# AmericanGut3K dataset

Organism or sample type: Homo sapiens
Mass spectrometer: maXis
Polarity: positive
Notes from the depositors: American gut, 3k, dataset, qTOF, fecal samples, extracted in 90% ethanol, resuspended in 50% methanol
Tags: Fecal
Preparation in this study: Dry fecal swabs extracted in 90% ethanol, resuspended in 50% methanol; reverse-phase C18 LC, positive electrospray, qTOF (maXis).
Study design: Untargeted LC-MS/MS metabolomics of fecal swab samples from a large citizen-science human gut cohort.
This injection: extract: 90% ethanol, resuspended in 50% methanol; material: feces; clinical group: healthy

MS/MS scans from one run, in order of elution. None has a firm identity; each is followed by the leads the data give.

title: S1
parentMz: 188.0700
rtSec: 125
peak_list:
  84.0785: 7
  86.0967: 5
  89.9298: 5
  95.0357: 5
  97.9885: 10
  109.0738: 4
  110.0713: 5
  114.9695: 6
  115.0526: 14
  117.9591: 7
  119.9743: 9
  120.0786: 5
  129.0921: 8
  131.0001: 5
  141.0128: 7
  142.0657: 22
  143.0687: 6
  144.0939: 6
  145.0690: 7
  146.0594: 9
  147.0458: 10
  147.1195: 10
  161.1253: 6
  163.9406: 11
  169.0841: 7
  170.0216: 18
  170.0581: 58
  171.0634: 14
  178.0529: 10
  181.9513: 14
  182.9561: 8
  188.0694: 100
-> The ion is C11H10NO2+. A better scan would help confirm this.

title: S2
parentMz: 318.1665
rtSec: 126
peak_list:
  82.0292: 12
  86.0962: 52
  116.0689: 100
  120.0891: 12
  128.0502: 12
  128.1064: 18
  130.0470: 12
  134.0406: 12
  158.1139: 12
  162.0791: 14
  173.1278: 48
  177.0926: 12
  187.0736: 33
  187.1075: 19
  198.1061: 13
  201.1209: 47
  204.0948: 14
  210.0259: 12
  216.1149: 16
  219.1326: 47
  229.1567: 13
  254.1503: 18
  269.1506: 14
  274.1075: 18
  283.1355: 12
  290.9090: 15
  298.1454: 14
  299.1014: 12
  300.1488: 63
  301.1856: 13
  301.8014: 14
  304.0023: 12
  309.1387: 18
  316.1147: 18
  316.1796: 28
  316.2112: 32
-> Best ion formula, uncertain: C13H24N3O6+. A better scan would help confirm this.

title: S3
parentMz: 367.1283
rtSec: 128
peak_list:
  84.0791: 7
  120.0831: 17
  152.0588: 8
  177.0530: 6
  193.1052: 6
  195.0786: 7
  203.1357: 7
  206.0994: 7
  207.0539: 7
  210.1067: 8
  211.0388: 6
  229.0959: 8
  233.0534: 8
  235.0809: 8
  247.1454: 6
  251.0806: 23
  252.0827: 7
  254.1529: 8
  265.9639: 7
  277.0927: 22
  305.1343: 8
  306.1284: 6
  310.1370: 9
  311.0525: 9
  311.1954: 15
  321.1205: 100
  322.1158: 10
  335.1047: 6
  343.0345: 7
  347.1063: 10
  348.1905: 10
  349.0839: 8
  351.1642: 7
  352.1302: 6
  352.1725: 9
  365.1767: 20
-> Best ion formula, uncertain: C20H19N2O5+.

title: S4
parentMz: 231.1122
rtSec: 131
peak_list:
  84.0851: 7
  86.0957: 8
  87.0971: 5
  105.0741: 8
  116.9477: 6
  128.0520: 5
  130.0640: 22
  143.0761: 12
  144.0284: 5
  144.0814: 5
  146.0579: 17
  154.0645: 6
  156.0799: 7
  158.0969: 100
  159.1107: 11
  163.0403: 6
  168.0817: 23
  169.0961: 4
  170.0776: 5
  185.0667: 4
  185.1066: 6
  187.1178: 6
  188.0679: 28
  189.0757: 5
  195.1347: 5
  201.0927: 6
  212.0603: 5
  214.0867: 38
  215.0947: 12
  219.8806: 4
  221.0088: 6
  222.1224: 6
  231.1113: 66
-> The ion is C13H15N2O2+. A better scan would help confirm this.

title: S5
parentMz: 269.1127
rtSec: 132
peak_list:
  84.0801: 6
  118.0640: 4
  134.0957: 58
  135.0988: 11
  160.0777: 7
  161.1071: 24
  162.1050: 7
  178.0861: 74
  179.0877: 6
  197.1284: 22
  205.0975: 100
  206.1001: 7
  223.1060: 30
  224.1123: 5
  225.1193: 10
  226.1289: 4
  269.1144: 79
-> Losses from the precursor: CH2O2 to 223.1060. Small ions: 161.1071 C10H13N2+, 134.0957 C9H12N+, 84.0801 C5H10N+. Formula: undetermined. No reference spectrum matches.

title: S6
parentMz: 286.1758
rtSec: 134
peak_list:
  86.0959: 10  # C5H12N+
  111.0773: 5
  116.0697: 100  # C5H10NO2+
  117.0732: 10
  119.0786: 4
  128.1062: 10  # C7H14NO+
  129.1004: 6
  141.0101: 6
  143.0006: 5
  143.1160: 67
  149.0231: 7  # C8H5O3+
  157.0954: 9
  159.1196: 7
  162.0545: 6
  171.1143: 21
  178.0904: 5
  191.0784: 10
  197.1605: 5
  245.9407: 5
  252.9385: 8
  255.0238: 7
  271.1108: 6
  286.1766: 7  # precursor
-> Ion C13H24N3O4+, likely [M+H]+ of C13H23N3O4; structure open. Class: Carboxylic acids and derivatives. (p = 0.89).
Chance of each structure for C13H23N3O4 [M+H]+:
  Gly-Leu-Pro, CC(C)CC(NC(=O)CN)C(=O)N1CCCC1C(=O)O: 0.15
  Gly-Ile-Pro, CCC(C)C(NC(=O)CN)C(=O)N1CCCC1C(=O)O: 0.13
  CC(C)CC(N)C(=O)NCC(=O)N1CCCC1C(=O)O: 0.09
  Ala-Val-Pro, CC(N)C(=O)NC(C(=O)N1CCCC1C(=O)O)C(C)C: 0.09
  Val-Ala-Pro, CC(NC(=O)C(N)C(C)C)C(=O)N1CCCC1C(=O)O: 0.06
  not listed: 0.48

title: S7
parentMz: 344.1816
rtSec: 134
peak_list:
  84.0797: 4  # C5H10N+
  86.0968: 12  # C5H12N+
  116.0700: 100  # C5H10NO2+
  123.0431: 4  # C7H7O2+
  141.0986: 4
  162.0580: 5
  180.0313: 4
  186.1279: 6  # C13H16N+
  187.1213: 5
  200.1384: 21  # C9H18N3O2+
  201.1241: 43
  214.1192: 9
  228.1373: 16
  229.1206: 16  # C13H15N3O+•
  229.1485: 4
  255.0674: 4
  326.1083: 5
  342.1227: 5
  342.2318: 5
-> Ion C15H26N3O6+, likely [M+H]+ of C15H25N3O6; structure open. Class: Carboxylic acids and derivatives. (p = 0.79).
Chance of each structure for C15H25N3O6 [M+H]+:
  Asp-Leu-Pro, CC(C)CC(NC(=O)C(N)CC(=O)O)C(=O)N1CCCC1C(=O)O: 0.15
  Asp-Ile-Pro, CCC(C)C(NC(=O)C(N)CC(=O)O)C(=O)N1CCCC1C(=O)O: 0.13
  Val-Glu-Pro, CC(C)C(N)C(=O)NC(CCC(=O)O)C(=O)N1CCCC1C(=O)O: 0.06
  Glu-Val-Pro, CC(C)C(NC(=O)C(N)CCC(=O)O)C(=O)N1CCCC1C(=O)O: 0.06
  Leu-Asp-Pro, CC(C)CC(N)C(=O)NC(CC(=O)O)C(=O)N1CCCC1C(=O)O: 0.05
  not listed: 0.55

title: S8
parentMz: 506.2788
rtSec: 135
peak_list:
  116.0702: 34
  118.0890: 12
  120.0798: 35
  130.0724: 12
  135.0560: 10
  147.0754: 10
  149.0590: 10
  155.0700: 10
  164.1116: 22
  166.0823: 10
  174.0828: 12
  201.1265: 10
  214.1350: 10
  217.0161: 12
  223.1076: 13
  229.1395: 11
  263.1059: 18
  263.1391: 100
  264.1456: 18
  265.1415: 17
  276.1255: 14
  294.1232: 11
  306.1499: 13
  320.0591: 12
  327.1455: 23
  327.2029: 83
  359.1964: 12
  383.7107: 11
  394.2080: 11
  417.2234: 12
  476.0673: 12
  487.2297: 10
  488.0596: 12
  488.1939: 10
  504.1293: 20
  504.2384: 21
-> Best ion formula, uncertain: C20H44NO13+. A better scan would help confirm this.

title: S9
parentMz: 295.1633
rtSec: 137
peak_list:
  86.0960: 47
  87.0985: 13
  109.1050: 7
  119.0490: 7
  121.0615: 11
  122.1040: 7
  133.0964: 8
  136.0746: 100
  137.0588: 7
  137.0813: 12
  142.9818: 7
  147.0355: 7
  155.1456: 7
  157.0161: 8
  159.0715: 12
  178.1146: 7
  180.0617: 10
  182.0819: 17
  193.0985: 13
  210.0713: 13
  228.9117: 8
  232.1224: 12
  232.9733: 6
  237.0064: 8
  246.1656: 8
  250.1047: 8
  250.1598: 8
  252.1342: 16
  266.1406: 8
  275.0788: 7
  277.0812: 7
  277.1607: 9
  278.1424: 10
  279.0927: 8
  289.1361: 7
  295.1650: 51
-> Small ions: 133.0964 C5H13N2O2+, 86.0960 C5H12N+. Formula: undetermined. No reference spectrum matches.

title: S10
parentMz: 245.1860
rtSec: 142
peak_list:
  86.0958: 100  # C5H12N+
  87.0985: 5
  132.1020: 10  # C6H14NO2+
  199.1809: 6
  245.1862: 35  # precursor
-> Ion C12H25N2O3+, likely [M+H]+ of C12H24N2O3; structure open. Class: Carboxylic acids and derivatives. A better scan would help confirm this. (p = 0.85).
Chance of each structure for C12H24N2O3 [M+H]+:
  Leucylleucine, CC(C)CC(N)C(=O)NC(CC(C)C)C(=O)O: 0.24
  H-Leu-Ile-OH, CCC(C)C(NC(=O)C(N)CC(C)C)C(=O)O: 0.07
  H-Ile-Leu-OH, CCC(C)C(N)C(=O)NC(CC(C)C)C(=O)O: 0.05
  not listed: 0.64

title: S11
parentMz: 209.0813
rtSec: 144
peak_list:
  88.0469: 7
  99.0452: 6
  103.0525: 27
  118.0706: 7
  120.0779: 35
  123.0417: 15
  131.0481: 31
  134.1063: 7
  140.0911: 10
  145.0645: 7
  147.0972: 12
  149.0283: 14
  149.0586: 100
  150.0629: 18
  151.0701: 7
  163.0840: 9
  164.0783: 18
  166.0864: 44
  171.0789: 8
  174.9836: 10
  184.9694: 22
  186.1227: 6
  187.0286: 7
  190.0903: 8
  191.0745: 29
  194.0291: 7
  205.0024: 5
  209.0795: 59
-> Best ion formula, uncertain: C11H13O4+.

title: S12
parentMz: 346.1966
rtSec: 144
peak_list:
  86.0600: 8  # C4H8NO+
  86.0969: 17  # C5H12N+
  101.0676: 8
  118.0822: 8
  120.0793: 7
  127.0853: 13  # C6H11N2O+
  132.1031: 20
  136.0802: 8
  141.1076: 9
  142.0868: 16  # C7H12NO2+
  147.0263: 8
  156.0978: 12
  170.0604: 8  # C11H8NO+
  181.1028: 8
  186.1220: 7
  187.1077: 74  # C8H15N2O3+
  188.1130: 13
  197.0266: 8
  201.1224: 100  # C9H17N2O3+
  214.1240: 9
  215.1038: 79  # C12H13N3O+•
  226.0865: 8
  229.1173: 58  # C10H17N2O4+
  230.1166: 14  # C14H16NO2+
  231.1695: 10  # C11H23N2O3+
  232.1391: 9
  259.0883: 9
  259.1458: 8
  270.0770: 9
  271.1447: 8
  299.0963: 8
  300.1793: 14
  317.0958: 12
  327.2003: 13
  331.1855: 9
  344.1440: 26
-> Best ion formula, uncertain: C15H28N3O6+. (p = 0.77).
Chance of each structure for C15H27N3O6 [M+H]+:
  Leu-Asp-Val, CC(C)CC(N)C(=O)NC(CC(=O)O)C(=O)NC(C(=O)O)C(C)C: 0.22
  Ile-Asp-Val, CCC(C)C(N)C(=O)NC(CC(=O)O)C(=O)NC(C(=O)O)C(C)C: 0.09
  Val-Asp-Leu, CC(C)CC(NC(=O)C(CC(=O)O)NC(=O)C(N)C(C)C)C(=O)O: 0.08
  Asp-Val-Leu, CC(C)CC(NC(=O)C(NC(=O)C(N)CC(=O)O)C(C)C)C(=O)O: 0.05
  Val-Asp-Ile, CCC(C)C(NC(=O)C(CC(=O)O)NC(=O)C(N)C(C)C)C(=O)O: 0.05
  not listed: 0.51

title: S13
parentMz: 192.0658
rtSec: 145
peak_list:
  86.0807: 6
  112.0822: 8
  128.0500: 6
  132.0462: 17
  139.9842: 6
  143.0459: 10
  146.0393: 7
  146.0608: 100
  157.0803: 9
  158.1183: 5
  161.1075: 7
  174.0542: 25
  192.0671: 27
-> The ion is C10H10NO3+. A better scan would help confirm this.

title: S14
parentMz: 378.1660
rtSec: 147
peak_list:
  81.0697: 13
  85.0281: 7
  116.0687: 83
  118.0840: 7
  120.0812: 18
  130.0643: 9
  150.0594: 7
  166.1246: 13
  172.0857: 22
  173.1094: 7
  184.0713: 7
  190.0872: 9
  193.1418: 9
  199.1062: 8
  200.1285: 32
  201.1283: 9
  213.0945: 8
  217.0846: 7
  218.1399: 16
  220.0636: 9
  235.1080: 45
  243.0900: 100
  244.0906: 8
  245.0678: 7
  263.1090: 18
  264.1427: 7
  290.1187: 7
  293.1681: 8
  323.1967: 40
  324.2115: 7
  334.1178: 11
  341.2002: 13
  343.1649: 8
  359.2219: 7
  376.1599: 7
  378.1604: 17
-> Best ion formula, uncertain: C18H24N3O6+.

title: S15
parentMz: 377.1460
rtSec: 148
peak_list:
  99.0449: 6
  116.0692: 22
  120.0766: 6  # C3H10N3O2+
  145.0746: 6  # C9H9N2+
  152.0946: 3
  166.1217: 5  # C10H16NO+
  171.0787: 3
  172.0875: 19  # C12H12O+•
  175.0847: 5
  182.1164: 3  # C10H16NO2+
  185.0950: 4  # C13H13O+
  198.0658: 4  # C11H8N3O+
  198.1084: 6
  200.1328: 6
  201.0838: 3
  205.0871: 3
  216.0751: 10  # C11H10N3O2+
  229.1165: 3  # C10H17N2O4+
  230.0951: 4
  235.1059: 14
  243.0877: 64  # C12H11N4O2+
  244.0930: 14
  269.0699: 3
  273.1103: 3
  316.1266: 3
  323.1989: 11
  341.2034: 3
  359.1368: 6
  359.1710: 4
  377.1460: 100  # precursor
-> Tentatively Riboflavin, Cc1cc2nc3c(=O)[nH]c(=O)nc-3n(CC(O)C(O)C(O)CO)c2cc1C (C17H20N4O6, [M+H]+). Class: Pteridines and derivatives. (p = 0.56).
Chance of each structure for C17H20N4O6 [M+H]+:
  Riboflavin, Cc1cc2nc3c(=O)[nH]c(=O)nc-3n(CC(O)C(O)C(O)CO)c2cc1C: 0.56
  Cc1ccc2c(nc3c(=O)[nH]c(=O)nc-3n2CC(O)C(O)C(O)CO)c1C: 0.06
  not listed: 0.38

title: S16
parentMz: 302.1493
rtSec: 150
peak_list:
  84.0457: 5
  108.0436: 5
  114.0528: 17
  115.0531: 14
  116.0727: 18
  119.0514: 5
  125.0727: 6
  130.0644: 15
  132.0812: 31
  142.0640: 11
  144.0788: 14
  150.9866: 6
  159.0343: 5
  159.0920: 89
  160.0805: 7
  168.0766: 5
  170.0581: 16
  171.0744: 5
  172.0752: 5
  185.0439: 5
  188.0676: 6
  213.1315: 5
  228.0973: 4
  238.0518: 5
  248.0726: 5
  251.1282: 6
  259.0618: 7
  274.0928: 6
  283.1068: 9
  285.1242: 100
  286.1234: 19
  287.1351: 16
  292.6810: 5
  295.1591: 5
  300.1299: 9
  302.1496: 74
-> The ion is C16H20N3O3+. A better scan would help confirm this.
